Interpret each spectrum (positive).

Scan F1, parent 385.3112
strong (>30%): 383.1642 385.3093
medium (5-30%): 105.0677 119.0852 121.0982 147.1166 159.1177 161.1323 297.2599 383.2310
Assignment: Best ion formula, uncertain: C26H41O2+. A better scan would help confirm this. It comes off at 4.5 min.

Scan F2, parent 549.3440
strong (>30%): 180.1015 [C10H14NO2+] 257.1635 [C16H21N2O+] 305.1866 [C17H25N2O3+] 422.2435 [C25H32N3O3+] 547.3276
medium (5-30%): 134.0960 [C9H12N+] 255.1478 [C16H19N2O+] 306.1908 423.2500 549.3464 [C32H45N4O4+ (precursor)]
Assignment: Best ion formula, uncertain: C32H45N4O4+. Confidence 0.51. It comes off at 4.7 min.

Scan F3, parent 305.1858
strong (>30%): 180.1015 [C10H14NO2+]
medium (5-30%): 124.1211 149.0977 159.1246 169.1573 [C11H21O+] 181.1044 268.0630 275.1366 [C15H19N2O3+ (loss of C2H6)] 282.2505 305.1836 [C17H25N2O3+ (precursor)]
Assignment: Ion C17H25N2O3+, likely [M+H]+ of C17H24N2O3; structure open. Confidence 0.87. It comes off at 4.5 min.

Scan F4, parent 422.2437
strong (>30%): 130.0647 [C9H8N+] 293.1852 [C16H25N2O3+]
medium (5-30%): 131.0678 168.1015 [C9H14NO2+] 180.1013 [C10H14NO2+] 294.1879 305.1844 [C17H25N2O3+] 385.3073
weak (<5%): 403.3178
Assignment: Ion C25H32N3O3+, likely [M+H]+ of C25H31N3O3; structure open. Confidence 0.88. It comes off at 4.5 min.

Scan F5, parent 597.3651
strong (>30%): 180.1016 [C10H14NO2+] 305.1855 [C17H25N2O3+]
medium (5-30%): 181.1047 306.1889 597.3649 [C33H49N4O6+ (precursor)]
Assignment: [M+H]+ of C33H48N4O6, probably Stercobilinogen, CCC1C(=O)NC(Cc2[nH]c(Cc3[nH]c(CC4NC(=O)C(C)C4CC)c(C)c3CCC(=O)O)c(CCC(=O)O)c2C)C1C. Likely class: Tetrapyrroles and derivatives. Confidence 0.72. It comes off at 4.8 min.
Possible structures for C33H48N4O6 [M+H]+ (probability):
- 0.72 Stercobilinogen, CCC1C(=O)NC(Cc2[nH]c(Cc3[nH]c(CC4NC(=O)C(C)C4CC)c(C)c3CCC(=O)O)c(CCC(=O)O)c2C)C1C
- 0.28 other

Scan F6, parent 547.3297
strong (>30%): 422.2462 [C30H32NO+] 547.3273 [C32H43N4O4+ (precursor)]
medium (5-30%): 180.1031 255.1463 [C13H21NO4+•] 256.1553 [C16H20N2O+•] 257.1650 [C16H21N2O+] 303.1731 [C22H23O+] 362.2197 [C23H28N3O+] 423.2503 545.3271
Assignment: Best ion formula, uncertain: C32H43N4O4+. A better scan would help confirm this. Confidence 0.75. It comes off at 4.6 min.

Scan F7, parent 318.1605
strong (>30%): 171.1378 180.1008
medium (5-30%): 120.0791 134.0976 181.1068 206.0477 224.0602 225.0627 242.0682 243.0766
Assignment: Ranked ion formulas (unconfirmed): C18H25NO2P+ 0.23. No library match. It comes off at 4.8 min.

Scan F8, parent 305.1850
strong (>30%): 180.1019 [C10H14NO2+]
medium (5-30%): 87.0437 [C4H7O2+] 96.0505 107.0671 120.0753 122.0895 125.0931 126.0929 138.0882 305.1813
Assignment: Best ion formula, uncertain: C17H25N2O3+. Confidence 0.60. It comes off at 4.5 min.

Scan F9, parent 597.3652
strong (>30%): 180.1017 [C10H14NO2+] 305.1856 [C17H25N2O3+]
medium (5-30%): 181.1049 306.1884 597.3649 [C33H49N4O6+ (precursor)]
weak (<5%): 303.1700
Assignment: [M+H]+ of C33H48N4O6, probably Stercobilinogen, CCC1C(=O)NC(Cc2[nH]c(Cc3[nH]c(CC4NC(=O)C(C)C4CC)c(C)c3CCC(=O)O)c(CCC(=O)O)c2C)C1C. Likely class: Tetrapyrroles and derivatives. Confidence 0.72. It comes off at 4.8 min.
Possible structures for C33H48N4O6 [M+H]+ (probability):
- 0.72 Stercobilinogen, CCC1C(=O)NC(Cc2[nH]c(Cc3[nH]c(CC4NC(=O)C(C)C4CC)c(C)c3CCC(=O)O)c(CCC(=O)O)c2C)C1C
- 0.28 other

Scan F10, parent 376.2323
strong (>30%): 121.1012 [C9H13+] 161.1325 [C12H17+] 179.1425 [C12H19O+] 239.1621 [C14H23O3+] 299.1827 [C16H27O5+ (loss of C2H7NO2)] 361.2846
medium (5-30%): 237.1497 301.1654 [C15H25O6+ (loss of C3H9NO)] 344.2594 376.2277 [C18H34NO7+ (precursor)]
Assignment: Ion C18H34NO7+, likely [M+NH4]+ of C18H30O7; structure open. A better scan would help confirm this. Confidence 0.89. It comes off at 4.6 min.

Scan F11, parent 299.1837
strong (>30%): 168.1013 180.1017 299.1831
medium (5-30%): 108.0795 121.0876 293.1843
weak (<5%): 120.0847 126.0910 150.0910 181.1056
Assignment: Best ion formula, uncertain: C16H27O5+. A better scan would help confirm this. Much of the strong signal is not assigned to this ion. It comes off at 4.8 min.

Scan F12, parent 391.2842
strong (>30%): 327.2675 [C23H35O+ (loss of CH2O2 + H2O)] 355.2634 [C24H35O2+ (loss of 2 H2O)] 373.2732 [C24H37O3+ (loss of H2O)]
medium (5-30%): 147.1155 [C11H15+] 215.1797 [C16H23+] 309.2556 [C23H33+ (loss of CH6O4)] 337.2518 [C24H33O+ (loss of 3 H2O)] 356.2661 374.2776 391.2846 [C24H39O4+ (precursor)]
Assignment: Tentatively 12-Ketolithocholic acid, CC(CCC(=O)O)C1CCC2C3CCC4CC(O)CCC4(C)C3CC(=O)C12C (C24H38O4, [M+H]+). Likely class: Steroids and steroid derivatives. Confidence 0.59. It comes off at 4.8 min.
Possible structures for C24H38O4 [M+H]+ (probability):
- 0.59 12-Ketolithocholic acid, CC(CCC(=O)O)C1CCC2C3CCC4CC(O)CCC4(C)C3CC(=O)C12C
- 0.07 CC(CCC(=O)O)C1CCC2C3CCC4CCCCC4(C)C3C(=O)C(O)C12C
- 0.04 3beta-Hydroxy-11-oxo-5beta-cholan-24-oic Acid, CC(CCC(=O)O)C1CCC2C3CCC4CC(O)CCC4(C)C3C(=O)CC12C
- 0.04 3a,7k-chenodeoxy-cholic-acid, CC(CCC(=O)O)C1CCC2C3C(=O)CC4CC(O)CCC4(C)C3CCC12C
- 0.04 7beta-Hydroxy-12-oxo-5beta-cholan-24-oic Acid, CC(CCC(=O)O)C1CCC2C3C(O)CC4CCCCC4(C)C3CC(=O)C12C
- 0.22 other

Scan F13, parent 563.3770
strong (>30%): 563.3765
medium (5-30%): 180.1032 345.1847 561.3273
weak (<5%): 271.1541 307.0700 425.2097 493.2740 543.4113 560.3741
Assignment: Ion formula C27H56NaO10+; adduct and structure open. This ion alone may not settle the call. It comes off at 4.7 min.

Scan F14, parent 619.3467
strong (>30%): 202.0835 [C10H13NNaO2+] 315.1680 619.3465 [C33H48N4NaO6+ (precursor)]
medium (5-30%): 148.0732 [C7H11NNaO+] 180.1013 [C10H14NO2+] 305.1864 316.1721 327.1673 [C17H24N2NaO3+] 540.0047 558.0170
Assignment: Tentatively Stercobilinogen, CCC1C(=O)NC(Cc2[nH]c(Cc3[nH]c(CC4NC(=O)C(C)C4CC)c(C)c3CCC(=O)O)c(CCC(=O)O)c2C)C1C (C33H48N4O6, [M+Na]+). Confidence 0.68. It comes off at 4.8 min.
Possible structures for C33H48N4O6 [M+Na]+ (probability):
- 0.68 Stercobilinogen, CCC1C(=O)NC(Cc2[nH]c(Cc3[nH]c(CC4NC(=O)C(C)C4CC)c(C)c3CCC(=O)O)c(CCC(=O)O)c2C)C1C
- 0.32 other

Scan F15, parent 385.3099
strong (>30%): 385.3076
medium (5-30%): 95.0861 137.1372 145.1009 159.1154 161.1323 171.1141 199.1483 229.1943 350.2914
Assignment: Best ion formula, uncertain: C26H41O2+. It comes off at 4.5 min.

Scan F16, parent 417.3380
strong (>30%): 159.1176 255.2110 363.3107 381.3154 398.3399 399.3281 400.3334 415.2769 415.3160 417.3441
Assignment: Best ion formula, uncertain: C27H45O3+. A better scan would help confirm this. It comes off at 4.7 min.

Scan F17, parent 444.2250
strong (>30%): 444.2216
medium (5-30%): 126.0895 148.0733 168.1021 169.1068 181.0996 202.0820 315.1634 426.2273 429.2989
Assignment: Ion formula C25H31N3NaO3+; adduct and structure open. This ion alone may not settle the call. It comes off at 4.6 min.

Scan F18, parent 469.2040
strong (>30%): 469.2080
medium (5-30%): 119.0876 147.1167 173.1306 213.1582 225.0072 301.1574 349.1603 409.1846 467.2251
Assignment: Low-mass fragments fit 147.1167 C11H15+. No formula scored well. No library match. It comes off at 4.8 min.

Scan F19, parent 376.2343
strong (>30%): 121.1007 [C9H13+] 122.1048 161.1316 [C12H17+] 239.1638 [C14H23O3+] 299.1852 [C16H27O5+ (loss of C2H7NO2)] 344.2602 361.2859
medium (5-30%): 179.1436 241.1397 376.2323 [C18H34NO7+ (precursor)]
Assignment: Ion C18H34NO7+, likely [M+NH4]+ of C18H30O7; structure open. A better scan would help confirm this. Confidence 0.89. It comes off at 4.6 min.

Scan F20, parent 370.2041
strong (>30%): 370.2032 [C19H32NO4S+ (precursor)]
medium (5-30%): 132.0112 [C4H6NO2S+] 310.1840 [C17H28NO2S+ (loss of C2H4O2)] 324.2016
weak (<5%): 105.0705 [C8H9+] 119.0836 189.1647 264.1771 [C16H26NS+] 311.1841 353.2363
Assignment: Best ion formula, uncertain: C19H32NO4S+. A better scan would help confirm this. Confidence 0.78. It comes off at 4.6 min.

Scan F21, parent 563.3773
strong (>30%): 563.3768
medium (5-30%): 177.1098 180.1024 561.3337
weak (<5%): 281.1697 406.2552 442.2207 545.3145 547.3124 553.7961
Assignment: Best ion formula, uncertain: C27H56NaO10+. This ion alone may not settle the call. It comes off at 4.7 min.

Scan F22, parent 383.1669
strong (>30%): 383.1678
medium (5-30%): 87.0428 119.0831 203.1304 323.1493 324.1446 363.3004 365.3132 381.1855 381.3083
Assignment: Best ion formula, uncertain: C17H28NaO8+. A better scan would help confirm this. It comes off at 4.6 min.

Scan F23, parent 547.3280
strong (>30%): 422.2444 547.3274 [C32H43N4O4+ (precursor)]
medium (5-30%): 162.1133 180.1005 [C10H14NO2+] 255.1486 [C16H19N2O+] 256.1527 [C13H22NO4+] 423.2477 424.2570 [C25H34N3O3+] 545.3079 545.3527
Assignment: Ion C32H43N4O4+, likely [M+H]+ of C32H42N4O4; structure open. A better scan would help confirm this. Confidence 0.72. It comes off at 4.6 min.

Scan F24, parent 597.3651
strong (>30%): 180.1016 [C10H14NO2+] 305.1857 [C17H25N2O3+]
medium (5-30%): 181.1049 306.1887 597.3650 [C33H49N4O6+ (precursor)]
Assignment: [M+H]+ of C33H48N4O6, probably Stercobilinogen, CCC1C(=O)NC(Cc2[nH]c(Cc3[nH]c(CC4NC(=O)C(C)C4CC)c(C)c3CCC(=O)O)c(CCC(=O)O)c2C)C1C. Likely class: Tetrapyrroles and derivatives. Confidence 0.72. It comes off at 4.8 min.
Possible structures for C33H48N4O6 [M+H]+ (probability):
- 0.72 Stercobilinogen, CCC1C(=O)NC(Cc2[nH]c(Cc3[nH]c(CC4NC(=O)C(C)C4CC)c(C)c3CCC(=O)O)c(CCC(=O)O)c2C)C1C
- 0.28 other

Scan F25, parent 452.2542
strong (>30%): 160.0750 [C10H10NO+]
medium (5-30%): 132.0834 158.0682 161.0780 168.1047 381.3170 382.3218 399.3228 417.3355 450.3010
Assignment: Ion C26H34N3O4+, likely [M+H]+ of C26H33N3O4; structure open. Confidence 0.84. It comes off at 4.6 min.

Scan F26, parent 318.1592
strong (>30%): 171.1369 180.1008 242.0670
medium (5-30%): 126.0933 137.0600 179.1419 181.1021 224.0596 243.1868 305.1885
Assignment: Low-mass fragments fit 137.0600 C8H9O2+. No formula scored well. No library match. It comes off at 4.8 min.

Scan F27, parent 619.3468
strong (>30%): 202.0833 [C10H13NNaO2+] 315.1674 [C16H24N2NaO3+] 619.3460 [C33H48N4NaO6+ (precursor)]
medium (5-30%): 148.0714 [C4H10N3O3+] 180.1017 [C10H14NO2+] 316.1700 327.1676 393.9703 475.9940 540.0063
Assignment: Tentatively Stercobilinogen, CCC1C(=O)NC(Cc2[nH]c(Cc3[nH]c(CC4NC(=O)C(C)C4CC)c(C)c3CCC(=O)O)c(CCC(=O)O)c2C)C1C (C33H48N4O6, [M+Na]+). Confidence 0.68. It comes off at 4.8 min.
Possible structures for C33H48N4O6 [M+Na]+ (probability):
- 0.68 Stercobilinogen, CCC1C(=O)NC(Cc2[nH]c(Cc3[nH]c(CC4NC(=O)C(C)C4CC)c(C)c3CCC(=O)O)c(CCC(=O)O)c2C)C1C
- 0.32 other

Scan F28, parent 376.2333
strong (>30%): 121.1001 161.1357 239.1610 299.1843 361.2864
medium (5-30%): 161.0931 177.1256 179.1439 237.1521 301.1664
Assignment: Ion formula C18H34NO7+; adduct and structure open. A better scan would help confirm this. Much of the strong signal is not assigned to this ion. It comes off at 4.6 min.

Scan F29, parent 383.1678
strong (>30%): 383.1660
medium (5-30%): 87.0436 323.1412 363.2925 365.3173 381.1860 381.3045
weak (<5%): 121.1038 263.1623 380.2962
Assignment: Best ion formula, uncertain: C17H28NaO8+. A better scan would help confirm this. It comes off at 4.6 min.

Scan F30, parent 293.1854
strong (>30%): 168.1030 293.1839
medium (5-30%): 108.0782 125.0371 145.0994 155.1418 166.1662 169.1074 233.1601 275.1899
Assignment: Best ion formula, uncertain: C16H25N2O3+. It comes off at 4.5 min.

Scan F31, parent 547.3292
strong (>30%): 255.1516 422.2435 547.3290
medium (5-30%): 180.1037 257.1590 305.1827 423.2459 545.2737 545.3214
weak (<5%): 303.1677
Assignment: Best ion formula, uncertain: C32H43N4O4+. A better scan would help confirm this. It comes off at 4.7 min.

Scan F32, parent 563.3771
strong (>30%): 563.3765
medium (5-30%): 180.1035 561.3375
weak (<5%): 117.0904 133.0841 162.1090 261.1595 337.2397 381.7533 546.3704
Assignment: Ion formula C27H56NaO10+; adduct and structure open. This ion alone may not settle the call. It comes off at 4.7 min.

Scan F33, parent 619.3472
strong (>30%): 202.0835 [C10H13NNaO2+] 315.1681 619.3474 [C33H48N4NaO6+ (precursor)]
medium (5-30%): 148.0736 [C7H11NNaO+] 180.1022 [C10H14NO2+] 245.9356 316.1699 327.1671 540.0063 558.0191
Assignment: Tentatively Stercobilinogen, CCC1C(=O)NC(Cc2[nH]c(Cc3[nH]c(CC4NC(=O)C(C)C4CC)c(C)c3CCC(=O)O)c(CCC(=O)O)c2C)C1C (C33H48N4O6, [M+Na]+). Confidence 0.68. It comes off at 4.8 min.
Possible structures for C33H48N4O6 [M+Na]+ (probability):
- 0.68 Stercobilinogen, CCC1C(=O)NC(Cc2[nH]c(Cc3[nH]c(CC4NC(=O)C(C)C4CC)c(C)c3CCC(=O)O)c(CCC(=O)O)c2C)C1C
- 0.32 other

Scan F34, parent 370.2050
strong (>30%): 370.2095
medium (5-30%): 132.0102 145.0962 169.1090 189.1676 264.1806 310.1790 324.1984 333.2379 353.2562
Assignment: Precursor loses CH2O2 to 324.1984. Low-mass fragments fit 145.0962 C6H13N2O2+. No formula scored well. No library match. It comes off at 4.6 min.

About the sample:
Sample origin: Homo sapiens
MS platform: maXis impact HD
Extract: 90% ethanol-water
Method: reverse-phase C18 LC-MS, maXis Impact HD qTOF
Material: stool (fecal swab)
Study: American Gut Phase 1 - Metabolomics
